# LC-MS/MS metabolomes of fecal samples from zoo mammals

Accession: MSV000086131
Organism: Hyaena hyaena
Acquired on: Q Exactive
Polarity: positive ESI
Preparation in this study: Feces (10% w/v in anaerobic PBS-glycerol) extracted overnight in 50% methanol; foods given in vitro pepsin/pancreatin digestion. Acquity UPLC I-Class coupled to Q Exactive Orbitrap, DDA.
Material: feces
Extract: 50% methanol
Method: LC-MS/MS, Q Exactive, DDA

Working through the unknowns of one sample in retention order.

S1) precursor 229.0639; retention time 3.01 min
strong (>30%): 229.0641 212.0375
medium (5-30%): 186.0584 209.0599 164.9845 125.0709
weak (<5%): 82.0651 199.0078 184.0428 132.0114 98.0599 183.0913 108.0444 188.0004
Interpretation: Probably not a sample metabolite as such: iron adduct ion, FeC11H18Na+.

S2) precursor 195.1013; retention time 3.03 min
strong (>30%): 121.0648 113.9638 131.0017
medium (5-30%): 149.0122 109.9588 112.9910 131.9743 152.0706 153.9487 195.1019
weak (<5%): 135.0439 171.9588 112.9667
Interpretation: Best ion formula, uncertain: C11H15O3+. This spectrum alone may not be enough to confirm it. Much of the strong signal is not assigned to this ion.

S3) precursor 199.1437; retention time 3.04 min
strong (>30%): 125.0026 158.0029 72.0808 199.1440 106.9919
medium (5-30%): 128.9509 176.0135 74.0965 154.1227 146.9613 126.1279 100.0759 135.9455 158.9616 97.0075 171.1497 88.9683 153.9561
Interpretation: Best ion formula, uncertain: C10H19N2O2+. Much of the strong signal is not assigned to this ion.

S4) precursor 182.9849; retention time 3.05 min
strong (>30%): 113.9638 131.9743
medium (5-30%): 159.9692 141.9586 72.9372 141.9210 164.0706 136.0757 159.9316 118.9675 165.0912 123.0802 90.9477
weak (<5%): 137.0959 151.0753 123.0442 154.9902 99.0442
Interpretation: Likely inorganic or metal-containing ion.

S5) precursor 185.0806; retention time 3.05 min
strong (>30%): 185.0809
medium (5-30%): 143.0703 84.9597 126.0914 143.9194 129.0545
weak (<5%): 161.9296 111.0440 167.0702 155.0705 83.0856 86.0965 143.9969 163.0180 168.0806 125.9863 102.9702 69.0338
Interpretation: Neutral losses: H2O to 167.0702, CH2O to 155.0705, C2H2O to 143.0703. Fragments with one fitting formula: 155.0705 C8H11O3+, 143.0703 C7H11O3+, 129.0545 C6H9O3+, 111.0440 C6H7O2+, 83.0856 C6H11+, 69.0338 C4H5O+.

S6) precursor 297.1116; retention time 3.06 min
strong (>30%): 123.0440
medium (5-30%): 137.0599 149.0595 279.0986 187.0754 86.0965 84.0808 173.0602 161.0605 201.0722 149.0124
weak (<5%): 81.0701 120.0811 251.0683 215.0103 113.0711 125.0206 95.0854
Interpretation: Fragments with one fitting formula: 137.0599 C8H9O2+, 123.0440 C7H7O2+, 86.0965 C5H12N+, 84.0808 C5H10N+.

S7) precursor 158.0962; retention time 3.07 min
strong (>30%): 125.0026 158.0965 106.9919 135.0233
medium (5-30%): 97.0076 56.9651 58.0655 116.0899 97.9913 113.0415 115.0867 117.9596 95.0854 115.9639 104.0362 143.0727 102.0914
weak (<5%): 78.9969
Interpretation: Best ion formula, uncertain: C11H12N+. Possibly formed in the source. Much of the strong signal is not assigned to this ion.

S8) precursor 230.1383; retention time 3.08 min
strong (>30%): 156.1020 [C8H14NO2+] 230.1388 [precursor]
medium (5-30%): 209.0598 184.1333 [C10H18NO2+] 164.9844 199.0077 210.0633 138.0912 [C8H12NO+]
weak (<5%): 188.0003 86.0601 [C4H8NO+] 154.9818 115.0865 158.0966 100.0506 113.9636 212.0373 166.1227 200.0099
Interpretation: Likely formula C11H19NO4 ([M+H]+, ion C11H20NO4+). This scan alone may not settle the call.

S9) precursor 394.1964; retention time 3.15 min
strong (>30%): 72.0808 [C4H10N+] 201.1233 [C9H17N2O3+] 86.0964 [C5H12N+] 136.0757 [C8H10NO+]
medium (5-30%): 277.1186 [C14H17N2O4+] 166.0862 [C9H12NO2+] 229.1185 [C10H17N2O4+] 102.0549 [C4H8NO2+] 231.1128 [C13H15N2O2+] 120.0807 [C8H10N+] 249.1597 [C14H21N2O2+] 183.1130 [C9H15N2O2+]
weak (<5%): 281.1497 84.0445
Interpretation: [M+H]+ of C19H27N3O6; a weak lead is Val-Glu-Phe, CC(C)C(N)C(=O)NC(CCC(=O)O)C(=O)NC(Cc1ccccc1)C(=O)O or something close to it.
Chance of each structure for C19H27N3O6 [M+H]+: Val-Glu-Phe, CC(C)C(N)C(=O)NC(CCC(=O)O)C(=O)NC(Cc1ccccc1)C(=O)O, p=0.69; something else, p=0.31

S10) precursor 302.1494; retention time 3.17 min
strong (>30%): 143.1180 [C7H15N2O+] 86.0964 [C5H12N+] 159.0918 [C10H11N2+]
medium (5-30%): 285.1233 [C16H17N2O3+] 255.1129 [C15H15N2O2+] 170.0601 [C11H8NO+] 70.0652 [C4H8N+] 116.0706 [C5H10NO2+] 114.0550 [C5H8NO2+] 132.1020 [C6H14NO2+] 149.0598 [C9H9O2+] 132.0808 [C9H10N+] 144.0808 [C10H10N+] 75.0554 [C2H7N2O+] 171.1129 [C8H15N2O2+] 130.0653 [C9H8N+] 256.1175 189.1228
Interpretation: [M+H]+ of C16H19N3O3; probably trp-pro, NC(Cc1c[nH]c2ccccc12)C(=O)N1CCCC1C(=O)O or a near isomer.
Chance of each structure for C16H19N3O3 [M+H]+: trp-pro, NC(Cc1c[nH]c2ccccc12)C(=O)N1CCCC1C(=O)O, p=0.78; something else, p=0.22

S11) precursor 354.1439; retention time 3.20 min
strong (>30%): 150.0549 [C8H8NO2+] 281.1283 [C17H17N2O2+] 152.0706 [C8H10NO2+] 225.0866 [C10H13N2O4+] 130.0652 [C9H8N+] 275.1174 [C18H15N2O+] 293.1275 [C18H17N2O2+] 292.1436 [C18H18N3O+]
medium (5-30%): 267.1126 [C16H15N2O2+] 207.0761 [C10H11N2O3+] 163.0864 [C9H11N2O+] 249.1019 [C16H13N2O+] 159.0917 [C10H11N2+] 310.1541 [C18H20N3O2+] 181.0969 [C9H13N2O2+] 149.0122 263.1190 280.1203
Interpretation: Likely formula C19H19N3O4 ([M+H]+, ion C19H20N3O4+).
Chance of each structure for C19H19N3O4 [M+H]+: Cc1ncc(CO)c(C2NC(C(=O)O)Cc3c2[nH]c2ccccc32)c1O, p=0.46; Cc1ncc(CO)c(C=NC(Cc2c[nH]c3ccccc23)C(=O)O)c1O, p=0.09; O=C(O)C1=CC(=CC=NC(Cc2c[nH]c3ccccc23)C(=O)O)CCN1, p=0.03; something else, p=0.42

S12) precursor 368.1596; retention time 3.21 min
strong (>30%): 136.0757 [C8H10NO+] 188.0706 [C11H10NO2+]
medium (5-30%): 205.0971 [C11H13N2O2+] 86.0963 [C5H12N+] 260.1062 [C18H14NO+]
weak (<5%): 120.0808 [C8H10N+] 191.0813 159.0919 327.0779
Interpretation: [M+H]+ of C20H21N3O4; probably YW dipeptide, NC(Cc1ccc(O)cc1)C(=O)NC(Cc1c[nH]c2ccccc12)C(=O)O or a near isomer. Class: Carboxylic acids and derivatives.
Chance of each structure for C20H21N3O4 [M+H]+: YW dipeptide, NC(Cc1ccc(O)cc1)C(=O)NC(Cc1c[nH]c2ccccc12)C(=O)O, p=0.75; something else, p=0.25

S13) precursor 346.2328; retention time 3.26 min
strong (>30%): 86.0964 [C5H12N+] 187.1441 [C9H19N2O2+] 233.1495 [C10H21N2O4+]
medium (5-30%): 142.1227 [C8H16NO+] 215.1391 [C10H19N2O3+] 74.0600 [C3H8NO+] 132.1019 [C6H14NO2+] 180.1019 [C10H14NO2+] 152.1070 [C9H14NO+]
weak (<5%): 169.1336 [C9H17N2O+] 197.1282 [C10H17N2O2+] 69.0701 216.1013 249.1095
Interpretation: [M+H]+ of C16H31N3O5; a weak lead is Thr-Leu-Ile, CCC(C)C(NC(=O)C(CC(C)C)NC(=O)C(N)C(C)O)C(=O)O or something close to it. Class: Polypeptides.
Chance of each structure for C16H31N3O5 [M+H]+: Thr-Ile-Ile, CCC(C)C(NC(=O)C(NC(=O)C(N)C(C)O)C(C)CC)C(=O)O, p=0.13; Thr-Ile-Leu, CCC(C)C(NC(=O)C(N)C(C)O)C(=O)NC(CC(C)C)C(=O)O, p=0.07; Thr-Leu-Ile, CCC(C)C(NC(=O)C(CC(C)C)NC(=O)C(N)C(C)O)C(=O)O, p=0.05; something else, p=0.75

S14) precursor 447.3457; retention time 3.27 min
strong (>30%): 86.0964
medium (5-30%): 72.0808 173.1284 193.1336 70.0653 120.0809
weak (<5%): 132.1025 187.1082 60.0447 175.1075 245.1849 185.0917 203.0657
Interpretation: Fragments with one fitting formula: 173.1284 C8H17N2O2+, 120.0809 C8H10N+, 86.0964 C5H12N+, 72.0808 C4H10N+, 70.0653 C4H8N+.

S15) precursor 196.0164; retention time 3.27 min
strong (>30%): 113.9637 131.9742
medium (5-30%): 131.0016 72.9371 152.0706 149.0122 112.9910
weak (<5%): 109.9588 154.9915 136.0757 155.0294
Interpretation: Probably not a sample metabolite as such: iron adduct ion, FeC6H10N3O+.

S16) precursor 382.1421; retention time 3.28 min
strong (>30%): 106.0651 [C7H8N+] 178.0862 [C10H12NO2+] 160.0427 [C6H10NO2S+] 333.0897 [C16H17N2O4S+] 206.0811 [C11H12NO3+] 201.0657 [C11H9N2O2+] 127.0502 [C5H7N2O2+]
medium (5-30%): 233.0918 [C12H13N2O3+] 285.1231 [C16H17N2O3+] 259.0702 247.0746 [C9H15N2O4S+] 319.1106 [C16H19N2O3S+] 219.0763 [C11H11N2O3+] 223.1074 [C11H15N2O3+] 320.0948 [C16H18NO4S+] 216.0654 173.0710 [C10H9N2O+] 200.0374 [C8H10NO3S+]
Interpretation: Likely formula C17H23N3O5S ([M+H]+, ion C17H24N3O5S+). Class: Carboxylic acids and derivatives.
Chance of each structure for C17H23N3O5S [M+H]+: COC(=O)C(NC(=O)C(N)c1ccccc1)C1NC(C(=O)O)C(C)(C)S1 (in silico), p=0.14; something else, p=0.86

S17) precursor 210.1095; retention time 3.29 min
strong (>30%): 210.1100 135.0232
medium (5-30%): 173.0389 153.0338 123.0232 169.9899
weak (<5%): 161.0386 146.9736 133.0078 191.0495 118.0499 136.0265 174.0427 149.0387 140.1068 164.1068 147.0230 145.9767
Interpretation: Composition C9H17NNaO3+; not identified further. This ion alone may not settle the call.

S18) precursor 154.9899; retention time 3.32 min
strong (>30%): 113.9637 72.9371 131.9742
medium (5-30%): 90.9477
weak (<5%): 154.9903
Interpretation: Likely inorganic or metal-containing ion.

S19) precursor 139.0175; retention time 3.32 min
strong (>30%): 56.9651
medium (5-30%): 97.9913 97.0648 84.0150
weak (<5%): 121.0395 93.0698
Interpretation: Probably not a sample metabolite as such: calcium adduct ion, CaC4H7N2O+.

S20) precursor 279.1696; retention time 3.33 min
strong (>30%): 86.0964 [C5H12N+] 120.0808 [C8H10N+]
medium (5-30%): 166.0862 [C9H12NO2+]
Interpretation: [M+H]+ of C15H22N2O3; a weak lead is H-Leu-Phe-OH, CC(C)CC(N)C(=O)NC(Cc1ccccc1)C(=O)O or something close to it.
Chance of each structure for C15H22N2O3 [M+H]+: H-Leu-Phe-OH, CC(C)CC(N)C(=O)NC(Cc1ccccc1)C(=O)O, p=0.53; H-Ile-Phe, CCC(C)C(N)C(=O)NC(Cc1ccccc1)C(=O)O, p=0.06; something else, p=0.41

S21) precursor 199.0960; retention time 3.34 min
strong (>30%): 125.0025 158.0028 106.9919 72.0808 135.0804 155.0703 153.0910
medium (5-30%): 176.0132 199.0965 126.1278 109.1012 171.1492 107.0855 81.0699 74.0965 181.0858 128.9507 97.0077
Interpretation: Best ion formula, uncertain: C10H15O4+. Much of the strong signal is not assigned to this ion.

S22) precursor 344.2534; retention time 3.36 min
strong (>30%): 86.0964 [C5H12N+] 185.1648 [C10H21N2O+] 72.0808 [C4H10N+]
medium (5-30%): 213.1596 [C11H21N2O2+] 245.1855 [C12H25N2O3+] 199.1804 [C11H23N2O+]
weak (<5%): 70.0651
Interpretation: [M+H]+ of C17H33N3O4; a weak lead is Val-Leu-Ile, CCC(C)C(NC(=O)C(CC(C)C)NC(=O)C(N)C(C)C)C(=O)O or something close to it. Class: Polypeptides.
Chance of each structure for C17H33N3O4 [M+H]+: Val-Ile-Ile, CCC(C)C(NC(=O)C(NC(=O)C(N)C(C)C)C(C)CC)C(=O)O, p=0.06; Val-Ile-Leu, CCC(C)C(NC(=O)C(N)C(C)C)C(=O)NC(CC(C)C)C(=O)O, p=0.04; Val-Leu-Ile, CCC(C)C(NC(=O)C(CC(C)C)NC(=O)C(N)C(C)C)C(=O)O, p=0.03; something else, p=0.87

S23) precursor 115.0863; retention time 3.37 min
strong (>30%): 115.0866 [precursor]
medium (5-30%): 58.0654 [C3H8N+] 87.0917 [C4H11N2+]
weak (<5%): 56.0498 [C3H6N+]
Interpretation: Tentatively 1,3-Dimethyl-2-imidazolidinone, CN1CCN(C)C1=O (C5H10N2O, [M+H]+).
Chance of each structure for C5H10N2O [M+H]+: 1,3-Dimethyl-2-imidazolidinone, CN1CCN(C)C1=O, p=0.68; 1-methylpiperazin-2-one, CN1CCNCC1=O, p=0.07; something else, p=0.25

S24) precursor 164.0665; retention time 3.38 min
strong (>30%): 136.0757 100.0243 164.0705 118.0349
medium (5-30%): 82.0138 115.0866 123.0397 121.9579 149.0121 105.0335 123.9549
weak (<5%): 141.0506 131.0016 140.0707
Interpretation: No annotation.

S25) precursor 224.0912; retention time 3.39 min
strong (>30%): 224.0920 [precursor] 101.0597 [C5H9O2+] 124.0394 [C6H6NO2+] 55.0546 [C4H7+] 165.0548 [C9H9O3+]
medium (5-30%): 180.1019 [C10H14NO2+] 141.9586 159.9691 83.0492 [C5H7O+] 113.9638 141.9210 93.0699 [C7H9+] 121.0648 [C8H9O+] 162.0915 [C10H12NO+] 155.9745 194.0812 [C10H12NO3+] 159.9319 58.0654 [C3H8N+]
Interpretation: Likely formula C11H14NO4 ([M]+, ion C11H14NO4+).
Chance of each structure for C11H14NO4 [M]+: O=C(O)CCCC[n+]1cccc(C(=O)O)c1 (in silico), p=0.15; something else, p=0.85
